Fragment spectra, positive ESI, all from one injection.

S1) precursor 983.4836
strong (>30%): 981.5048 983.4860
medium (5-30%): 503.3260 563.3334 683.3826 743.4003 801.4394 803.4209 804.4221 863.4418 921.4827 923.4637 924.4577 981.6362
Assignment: Neutral losses: C6H12O6 to 803.4209. It comes off at 6.6 min.

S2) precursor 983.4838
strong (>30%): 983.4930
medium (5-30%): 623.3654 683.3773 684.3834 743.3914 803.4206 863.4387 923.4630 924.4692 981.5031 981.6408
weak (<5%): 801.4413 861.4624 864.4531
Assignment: Neutral losses: C2H4O2 to 923.4630, C6H12O6 to 803.4206. It comes off at 6.6 min.

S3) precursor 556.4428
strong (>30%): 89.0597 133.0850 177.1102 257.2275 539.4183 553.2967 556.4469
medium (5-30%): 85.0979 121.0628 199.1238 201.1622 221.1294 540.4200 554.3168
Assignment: Low-mass fragments fit 89.0597 C4H9O2+. It comes off at 6.6 min.

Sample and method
Species: Homo sapiens
Instrument: maXis impact HD
Study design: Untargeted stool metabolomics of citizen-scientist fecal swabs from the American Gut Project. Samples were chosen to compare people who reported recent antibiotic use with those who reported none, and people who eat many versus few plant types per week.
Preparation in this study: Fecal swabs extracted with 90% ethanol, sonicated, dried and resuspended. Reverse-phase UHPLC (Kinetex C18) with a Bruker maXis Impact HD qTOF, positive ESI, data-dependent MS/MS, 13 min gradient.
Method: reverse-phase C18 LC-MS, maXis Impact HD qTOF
Material: stool (fecal swab)
Extract: 90% ethanol-water
Dataset: American Gut Phase 1 - Metabolomics
MassIVE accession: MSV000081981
